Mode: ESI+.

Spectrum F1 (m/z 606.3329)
87.0446 7 C4H7O2+
89.0603 9 C4H9O2+
103.0394 59 C4H7O3+
103.0757 4 C5H11O2+
117.0549 100 C5H9O3+ (piece *CCOCC(=O)OC)
131.0703 3
133.0859 7 C6H13O3+
147.0652 6 C6H11O4+
161.0808 11 C7H13O4+ (piece *CCOCCOCC(=O)OC)
235.1174 2
Interpretation: Likely COC(=O)COCCOCCOCCOCCOCCOCCOCCOCCOCCOCCOCC(=O)O (C25H48O15, [M+NH4]+). Confidence 0.71. It comes off at 312 s.
Structure candidates for C25H48O15 [M+NH4]+, most likely first: 71% COC(=O)COCCOCCOCCOCCOCCOCCOCCOCCOCCOCCOCC(=O)O; 29% not listed

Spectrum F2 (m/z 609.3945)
123.0899 1
151.0848 1 C6H12N2NaO+
154.0845 1
226.1158 2
234.1217 1
252.1309 1
267.1693 1
270.1424 4 C10H21N3NaO4+
293.1949 1
337.2220 2
339.2003 8
365.2166 2 C16H30N4NaO4+
380.2520 1
383.2266 16
406.2800 1
450.3055 3 C21H41N5NaO4+ loss of C7H13NO3
451.2996 1
452.2848 7 C20H39N5NaO5+ loss of C8H15NO2
478.3008 3 C22H41N5NaO5+ loss of C6H13NO2
495.3264 1
496.3103 27 C22H43N5NaO6+ loss of C6H11NO
565.3686 5 C26H50N6NaO6+ loss of C2H4O
591.3852 1 C28H52N6NaO6+ loss of H2O
609.3949 100 C28H54N6NaO7+ precursor
Interpretation: Best ion formula, uncertain: C28H54N6NaO7+. Confidence 0.64. It comes off at 320 s.

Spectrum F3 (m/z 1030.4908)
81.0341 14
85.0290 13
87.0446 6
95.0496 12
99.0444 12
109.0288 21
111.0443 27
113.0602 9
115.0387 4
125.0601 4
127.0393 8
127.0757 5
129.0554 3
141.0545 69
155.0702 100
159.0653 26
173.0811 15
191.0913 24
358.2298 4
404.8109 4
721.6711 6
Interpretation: Small ions: 155.0702 C8H11O3+, 141.0545 C7H9O3+, 127.0393 C6H7O3+, 113.0602 C6H9O2+, 111.0443 C6H7O2+, 109.0288 C6H5O2+, 99.0444 C5H7O2+, 95.0496 C6H7O+, 87.0446 C4H7O2+, 85.0290 C4H5O2+, 81.0341 C5H5O+. No confident formula. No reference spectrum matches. It comes off at 332 s.

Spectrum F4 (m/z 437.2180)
89.0602 1
95.0495 1
103.0395 2 C4H7O3+
109.0649 1
119.0859 1
135.0809 1
161.0961 1
163.1116 1
252.1007 2
294.1234 38 C17H16N3O2+ loss of C7H13NO2
311.1500 2 C17H19N4O2+ loss of C7H10O2
353.1607 34 C19H21N4O3+ loss of C5H8O
360.1704 2 C22H22N3O2+ loss of C2H7NO2
378.1811 19 C22H24N3O3+ loss of C2H5NO
395.2076 2 C22H27N4O3+ loss of C2H2O
419.1635 1
419.2131 2
420.1721 1
437.2176 100 C24H29N4O4+ precursor
Interpretation: C24H29N4O4+; most likely C24H28N4O4 as [M+H]+. No structure assigned. Confidence 0.75. It comes off at 333 s.

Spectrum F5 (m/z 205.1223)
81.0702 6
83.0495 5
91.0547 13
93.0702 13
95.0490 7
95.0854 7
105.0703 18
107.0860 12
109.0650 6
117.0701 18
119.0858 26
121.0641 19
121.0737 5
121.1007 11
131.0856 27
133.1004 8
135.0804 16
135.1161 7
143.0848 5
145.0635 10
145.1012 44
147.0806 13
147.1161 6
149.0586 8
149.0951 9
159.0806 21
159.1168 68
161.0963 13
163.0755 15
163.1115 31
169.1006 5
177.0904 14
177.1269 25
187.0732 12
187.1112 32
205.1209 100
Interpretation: Losses from the precursor: H2O to 187.1112, C2H2O to 163.1115, CH2O2 to 159.1168, C2H4O2 to 145.1012. Ranked ion formulas (unconfirmed): C13H17O2+, score 0.93. If C13H17O2+: fragment formulas: 187.1112 C13H15O+, 177.1269 C12H17O+, 177.0904 C11H13O2+, 169.1006 C13H13+, 163.1115 C11H15O+, 163.0755 C10H11O2+, 161.0963 C11H13O+, 159.1168 C12H15+, 159.0806 C11H11O+, 147.1161 C11H15+, 147.0806 C10H11O+, 145.1012 C11H13+, 135.1161 C10H15+, 135.0804 C9H11O+, 133.1004 C10H13+, 131.0856 C10H11+, 121.1007 C9H13+, 121.0641 C8H9O+, 119.0858 C9H11+, 117.0701 C9H9+, 109.0650 C7H9O+, 107.0860 C8H11+, 105.0703 C8H9+, 95.0854 C7H11+, 95.0490 C6H7O+, 93.0702 C7H9+, 91.0547 C7H7+, 83.0495 C5H7O+, 81.0702 C6H9+. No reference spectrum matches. It comes off at 335 s.

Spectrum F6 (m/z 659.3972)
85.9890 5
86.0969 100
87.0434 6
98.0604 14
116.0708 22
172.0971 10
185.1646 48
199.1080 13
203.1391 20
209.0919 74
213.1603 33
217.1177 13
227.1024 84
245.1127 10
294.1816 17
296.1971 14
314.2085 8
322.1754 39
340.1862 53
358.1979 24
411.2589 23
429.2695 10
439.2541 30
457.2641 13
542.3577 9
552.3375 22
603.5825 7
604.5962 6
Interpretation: Small ions: 172.0971 C8H14NO3+, 116.0708 C5H10NO2+, 98.0604 C5H8NO+, 86.0969 C5H12N+. No confident formula. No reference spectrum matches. It comes off at 336 s.

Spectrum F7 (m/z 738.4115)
75.0217 4
87.0446 64 C4H7O2+
89.0602 27 C4H9O2+
103.0394 64 C4H7O3+
117.0548 100 C5H9O3+
131.0703 9 C6H11O3+
133.0860 15 C6H13O3+
147.0648 5 C6H11O4+
161.0802 9 C7H13O4+
730.2009 5
Interpretation: [M+NH4]+ of C31H60O18; best candidate, uncertain: COC(=O)COCCOCCOCCOCCOCCOCCOCCOCCOCCOCCOCCOCCOCCOCC(=O)O. Class: Carboxylic acids and derivatives. Confidence 0.54. It comes off at 337 s.
Structure candidates for C31H60O18 [M+NH4]+, most likely first: 54% COC(=O)COCCOCCOCCOCCOCCOCCOCCOCCOCCOCCOCCOCCOCCOCC(=O)O; 46% not listed

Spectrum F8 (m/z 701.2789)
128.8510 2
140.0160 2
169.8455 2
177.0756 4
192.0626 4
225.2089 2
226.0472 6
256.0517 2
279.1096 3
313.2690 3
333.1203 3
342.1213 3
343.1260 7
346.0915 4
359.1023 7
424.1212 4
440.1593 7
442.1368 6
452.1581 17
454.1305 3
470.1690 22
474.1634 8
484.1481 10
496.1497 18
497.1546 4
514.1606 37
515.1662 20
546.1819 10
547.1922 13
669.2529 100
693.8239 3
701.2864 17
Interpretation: Losses from the precursor: CH4O to 669.2529. Ranked ion formulas (unconfirmed): C35H40F3N4O8+, score 0.81. Top candidate: [M+H]+ of C35H39F3N4O8. If C35H40F3N4O8+: main product ions: 669.2529 C34H36F3N4O7+, 515.1662 C23H26F3N2O8+, 496.1497 C26H21F3N3O4+, 484.1481 C25H21F3N3O4+, 470.1690 C25H23F3N3O3+, 452.1581 C25H21F3N3O2+, 442.1368 C23H19F3N3O3+, 440.1593 C24H21F3N3O2+, 177.0756 C7H13O5+. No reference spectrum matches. It comes off at 344 s.

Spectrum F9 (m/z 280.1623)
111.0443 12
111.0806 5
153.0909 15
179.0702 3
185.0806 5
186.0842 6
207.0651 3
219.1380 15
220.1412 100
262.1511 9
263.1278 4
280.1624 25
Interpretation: Losses from the precursor: C2H4O2 to 220.1412. Small ions: 111.0806 C7H11O+, 111.0443 C6H7O2+. No confident formula. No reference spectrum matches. It comes off at 355 s.

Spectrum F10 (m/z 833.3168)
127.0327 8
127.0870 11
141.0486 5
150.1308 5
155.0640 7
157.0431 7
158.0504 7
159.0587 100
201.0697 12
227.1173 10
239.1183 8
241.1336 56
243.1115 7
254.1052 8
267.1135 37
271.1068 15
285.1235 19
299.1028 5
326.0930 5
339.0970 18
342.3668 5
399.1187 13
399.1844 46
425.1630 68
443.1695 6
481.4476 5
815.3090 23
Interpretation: Losses from the precursor: H2O to 815.3090. Small ions: 127.0870 C6H11N2O+. No confident formula. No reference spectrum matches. It comes off at 358 s.

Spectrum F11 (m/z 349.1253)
81.0705 4 C6H9+
83.0496 3 C5H7O+
93.0706 4 C7H9+
95.0495 4 C6H7O+
95.0858 4 C7H11+
99.0444 4 C5H7O2+
105.0702 4 C8H9+
107.0858 5 C8H11+
109.0653 8 C7H9O+
119.0863 4 C9H11+
121.1016 3 C9H13+
123.0801 4 C8H11O+
131.0857 3 C10H11+
133.1012 3 C10H13+
135.0805 3 C9H11O+
145.1011 3 C11H13+
149.0956 5 C10H13O+
151.0754 5 C9H11O2+ loss of C7H11NaO5
157.1015 3 C12H13+ loss of C4H9NaO7
159.0808 3 C11H11O+ loss of C5H11NaO6
161.0966 4 C11H13O+ loss of C5H9NaO6
175.1116 3 C12H15O+ loss of C4H7NaO6
197.1323 3 C15H17+ loss of CH5NaO7
201.1273 3 C14H17O+ loss of C2H5NaO6
205.1223 3 C13H17O2+ loss of C3H5NaO5
215.1069 4 C14H15O2+ loss of C2H7NaO5
234.0860 4 C11H15NaO4+•
243.1382 5
264.0796 16
285.1484 4
303.1591 5
313.1432 3
313.1795 5
331.1534 9
331.1908 8
349.1253 100 C16H22NaO7+ precursor
Interpretation: Best ion formula, uncertain: C16H22NaO7+. Confidence 0.81. It comes off at 362 s.

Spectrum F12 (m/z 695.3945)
241.1351 3
267.1140 3
267.1692 2
268.1175 2
285.1252 8
286.1279 5 C12H17N5NaO2+
287.1298 4 C18H15N4+
299.1036 3
336.1540 2 C14H23N3NaO5+
354.1645 4 C14H25N3NaO6+
359.1249 3
380.1794 3
380.2533 2 C18H35N3NaO4+
398.1895 4
400.1239 2 C17H22NO10+
401.1268 3
408.4627 2
421.2422 1
449.2392 2
451.2901 2
465.2721 2 C23H37N4O6+
467.2477 5
493.2651 5
511.2715 7
524.2007 2
534.3218 2
560.3468 2 C29H46N5O6+ loss of C2H10NNaO4
578.3531 5 C27H49N5NaO7+ loss of C4H7NO3
580.3315 3 C26H47N5NaO8+ loss of C5H9NO2
606.3446 8
624.3585 15 C28H51N5NaO9+ loss of C3H5NO
633.3590 2 C29H50N6NaO8+ loss of C2H6O2
651.3709 4
659.3768 1
677.3839 20 C31H54N6NaO9+ loss of H2O
695.3955 100 C31H56N6NaO10+ precursor
Interpretation: C31H56N6NaO10+; most likely C31H56N6O10 as [M+Na]+. No structure assigned. Class: Carboxylic acids and derivatives. This ion alone may not settle the call. Confidence 0.89. It comes off at 365 s.

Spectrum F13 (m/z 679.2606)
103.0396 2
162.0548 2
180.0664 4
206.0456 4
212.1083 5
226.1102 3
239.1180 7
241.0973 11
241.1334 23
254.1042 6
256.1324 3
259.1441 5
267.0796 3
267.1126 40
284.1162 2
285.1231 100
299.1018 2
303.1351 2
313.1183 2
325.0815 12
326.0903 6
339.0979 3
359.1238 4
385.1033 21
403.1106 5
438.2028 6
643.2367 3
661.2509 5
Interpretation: Ranked ion formulas (unconfirmed): C34H39N4O11+, score 0.24. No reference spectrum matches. It comes off at 372 s.

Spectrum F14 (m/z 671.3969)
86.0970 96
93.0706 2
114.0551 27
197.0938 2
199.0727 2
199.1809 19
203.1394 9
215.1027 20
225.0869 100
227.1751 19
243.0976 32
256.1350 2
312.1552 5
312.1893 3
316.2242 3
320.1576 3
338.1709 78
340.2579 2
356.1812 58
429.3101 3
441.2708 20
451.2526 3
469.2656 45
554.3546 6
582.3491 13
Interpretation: Small ions: 114.0551 C5H8NO2+, 86.0970 C5H12N+. No confident formula. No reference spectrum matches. It comes off at 374 s.

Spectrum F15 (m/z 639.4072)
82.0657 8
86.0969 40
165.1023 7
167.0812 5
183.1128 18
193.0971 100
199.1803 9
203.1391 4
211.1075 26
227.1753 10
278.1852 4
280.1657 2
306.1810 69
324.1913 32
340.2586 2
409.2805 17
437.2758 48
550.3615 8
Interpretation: Small ions: 165.1023 C9H13N2O+, 86.0969 C5H12N+, 82.0657 C5H8N+. Ranked ion formulas (unconfirmed): C31H55N6O8+, score 0.10. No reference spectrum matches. It comes off at 378 s.

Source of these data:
Source given for the study: environmental samples
Instrument: Q Exactive
Preparation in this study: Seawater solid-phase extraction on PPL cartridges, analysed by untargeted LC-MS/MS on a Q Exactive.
Extract: PPL solid-phase extraction
Material: coastal sea water DOM
Dataset: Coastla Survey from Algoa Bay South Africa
